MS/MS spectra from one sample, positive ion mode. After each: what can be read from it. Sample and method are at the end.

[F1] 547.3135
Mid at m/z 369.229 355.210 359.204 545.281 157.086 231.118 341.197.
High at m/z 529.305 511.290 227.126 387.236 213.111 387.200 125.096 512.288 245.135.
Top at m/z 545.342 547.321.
Losses from the precursor: 2 H2O to 511.290. By mass alone: 157.086 C8H13O3+, 125.096 C8H13O+. Elutes at 276 s.

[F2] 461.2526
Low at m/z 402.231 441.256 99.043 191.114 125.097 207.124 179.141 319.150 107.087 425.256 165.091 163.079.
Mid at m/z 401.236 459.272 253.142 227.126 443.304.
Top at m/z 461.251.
Tentative composition C24H38NaO7+. A better scan would help confirm this. Elutes at 276 s.

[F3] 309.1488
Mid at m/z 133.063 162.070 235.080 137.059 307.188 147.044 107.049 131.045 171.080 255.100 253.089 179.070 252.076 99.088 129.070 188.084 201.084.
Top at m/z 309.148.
Composition C20H21O3+; not identified further. A better scan would help confirm this. Elutes at 277 s.

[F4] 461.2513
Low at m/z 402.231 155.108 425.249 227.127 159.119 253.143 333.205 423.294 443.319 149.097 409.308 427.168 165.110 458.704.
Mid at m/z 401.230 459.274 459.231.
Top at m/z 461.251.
Tentative composition C24H38NaO7+. Elutes at 278 s.

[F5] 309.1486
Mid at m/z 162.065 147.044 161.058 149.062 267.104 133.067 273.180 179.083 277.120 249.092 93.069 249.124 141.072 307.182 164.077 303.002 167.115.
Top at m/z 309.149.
Tentative composition C20H21O3+. Elutes at 278 s.

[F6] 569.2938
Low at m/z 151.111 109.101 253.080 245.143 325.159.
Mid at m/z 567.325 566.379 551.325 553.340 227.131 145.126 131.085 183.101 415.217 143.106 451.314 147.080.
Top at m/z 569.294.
By mass alone: 131.085 C10H11+, 109.101 C8H13+. Elutes at 278 s.

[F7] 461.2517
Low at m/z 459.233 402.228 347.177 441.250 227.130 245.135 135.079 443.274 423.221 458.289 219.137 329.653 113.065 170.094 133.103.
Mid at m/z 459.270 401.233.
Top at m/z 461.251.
Tentative composition C24H38NaO7+. Elutes at 279 s.

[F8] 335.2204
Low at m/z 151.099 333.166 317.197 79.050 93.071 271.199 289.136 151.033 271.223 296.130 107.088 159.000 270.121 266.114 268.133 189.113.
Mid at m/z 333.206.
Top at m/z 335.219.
Tentative composition C18H32NaO4+. A better scan would help confirm this. Elutes at 280 s.

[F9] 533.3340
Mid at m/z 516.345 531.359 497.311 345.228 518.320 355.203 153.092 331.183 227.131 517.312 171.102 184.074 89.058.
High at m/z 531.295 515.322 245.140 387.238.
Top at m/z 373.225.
Tentative composition C27H49O10+. A better scan would help confirm this. Elutes at 280 s.

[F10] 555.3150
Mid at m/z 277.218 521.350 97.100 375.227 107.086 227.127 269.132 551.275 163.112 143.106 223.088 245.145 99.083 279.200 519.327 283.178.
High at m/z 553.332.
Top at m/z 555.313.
Tentative composition C27H48NaO10+. Another ion of the same compound would help confirm this. Elutes at 281 s.

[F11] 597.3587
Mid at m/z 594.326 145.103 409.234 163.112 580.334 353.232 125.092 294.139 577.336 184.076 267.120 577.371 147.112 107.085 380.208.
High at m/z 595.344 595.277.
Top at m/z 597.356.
By mass alone: 147.112 C6H15N2O2+, 107.085 C8H11+. Elutes at 281 s.

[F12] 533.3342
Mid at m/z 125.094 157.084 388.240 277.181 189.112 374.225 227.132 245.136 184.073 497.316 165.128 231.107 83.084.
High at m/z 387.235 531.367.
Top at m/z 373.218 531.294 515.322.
Tentative composition C27H49O10+. A better scan would help confirm this. Elutes at 281 s.

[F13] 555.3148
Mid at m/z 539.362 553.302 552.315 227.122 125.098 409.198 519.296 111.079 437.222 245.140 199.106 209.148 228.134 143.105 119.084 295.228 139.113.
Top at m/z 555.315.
Tentative composition C27H48NaO10+. Another ion of the same compound would help confirm this. Elutes at 281 s.

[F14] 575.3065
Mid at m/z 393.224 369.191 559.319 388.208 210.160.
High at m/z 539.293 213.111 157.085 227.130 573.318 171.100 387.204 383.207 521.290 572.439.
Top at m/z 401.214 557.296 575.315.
Losses from the precursor: H2O to 557.296. Elutes at 282 s.

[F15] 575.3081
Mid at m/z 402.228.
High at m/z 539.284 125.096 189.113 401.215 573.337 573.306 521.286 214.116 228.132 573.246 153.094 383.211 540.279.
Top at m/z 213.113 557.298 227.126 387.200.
Tentative composition C28H47O12+. A better scan would help confirm this. Elutes at 282 s.

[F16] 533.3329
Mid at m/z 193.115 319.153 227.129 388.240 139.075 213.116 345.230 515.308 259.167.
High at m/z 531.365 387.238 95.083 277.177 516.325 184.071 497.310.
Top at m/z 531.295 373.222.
Tentative composition C27H49O10+. A better scan would help confirm this. Elutes at 282 s.

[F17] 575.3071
Mid at m/z 245.137 [C12H21O5+] 189.113 229.139 369.183 347.230 388.205.
High at m/z 558.300 [C28H46O11+•] 573.307 415.231 [C21H35O8+] 213.112 [C11H17O4+] 171.104 383.207 [C20H31O7+] 199.096 [C10H15O4+].
Top at m/z 227.129 387.200 [C19H31O8+] 539.285 [C28H43O10+ loss of 2 H2O] 401.216 [C20H33O8+] 557.299.
Composition C28H47O12+; not identified further. Class: Glycerolipids. Elutes at 284 s.

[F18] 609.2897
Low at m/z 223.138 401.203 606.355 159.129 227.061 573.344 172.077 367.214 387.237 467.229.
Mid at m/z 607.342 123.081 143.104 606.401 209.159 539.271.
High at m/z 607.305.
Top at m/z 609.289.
By mass alone: 123.081 C8H11O+. Elutes at 285 s.

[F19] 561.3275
Mid at m/z 369.226 [C20H33O6+] 387.233 526.312 [C28H46O9+•] 245.137 231.121 383.294 [C26H39O2+] 171.103 541.347.
High at m/z 559.324 227.127 [C12H19O4+] 213.111 [C11H17O4+] 355.211 [C19H31O6+] 373.223 [C19H33O7+] 401.216 [C20H33O8+] 415.234 [C21H35O8+] 544.319.
Top at m/z 543.318 525.304 [C28H45O9+ loss of 2 H2O].
Composition C28H49O11+; not identified further. Elutes at 287 s.

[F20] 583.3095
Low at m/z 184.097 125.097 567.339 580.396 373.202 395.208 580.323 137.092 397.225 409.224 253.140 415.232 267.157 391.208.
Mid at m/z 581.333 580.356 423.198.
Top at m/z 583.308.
Composition C28H48NaO11+; not identified further. Another ion of the same compound would help confirm this. Elutes at 287 s.

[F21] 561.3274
Mid at m/z 415.233 [C21H35O8+] 369.226 [C20H33O6+] 245.138 [C12H21O5+] 526.318 374.225 383.207 [C20H31O7+] 157.083.
High at m/z 227.128 [C12H19O4+] 355.211 [C19H31O6+] 387.235 401.217 [C20H33O8+] 544.319 213.113 559.326 189.111 [C9H17O4+].
Top at m/z 543.316 [C28H47O10+ loss of H2O] 373.221 [C19H33O7+] 525.308.
Tentative composition C28H49O11+. Elutes at 287 s.

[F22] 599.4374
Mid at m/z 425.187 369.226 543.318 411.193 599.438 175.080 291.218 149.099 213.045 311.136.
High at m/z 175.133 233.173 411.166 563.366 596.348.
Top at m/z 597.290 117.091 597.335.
Composition C30H63O11+; not identified further. A better scan would help confirm this. Elutes at 288 s.

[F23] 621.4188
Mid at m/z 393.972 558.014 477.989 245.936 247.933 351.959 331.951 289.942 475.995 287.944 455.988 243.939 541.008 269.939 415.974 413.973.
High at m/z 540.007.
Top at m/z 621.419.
Composition C30H62NaO11+; not identified further. Another ion of the same compound would help confirm this. Some main peaks are unassigned, so the spectrum may be mixed. Elutes at 289 s.

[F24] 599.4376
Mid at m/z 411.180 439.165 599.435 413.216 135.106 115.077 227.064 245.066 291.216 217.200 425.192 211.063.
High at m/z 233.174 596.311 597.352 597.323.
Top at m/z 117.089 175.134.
Composition C30H63O11+; not identified further. Some main peaks are unassigned, so the spectrum may be mixed. Elutes at 289 s.

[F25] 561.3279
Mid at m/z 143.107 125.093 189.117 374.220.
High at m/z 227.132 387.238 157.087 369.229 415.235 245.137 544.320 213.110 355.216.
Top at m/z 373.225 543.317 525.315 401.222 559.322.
Composition C28H49O11+; not identified further. A better scan would help confirm this. Elutes at 289 s.
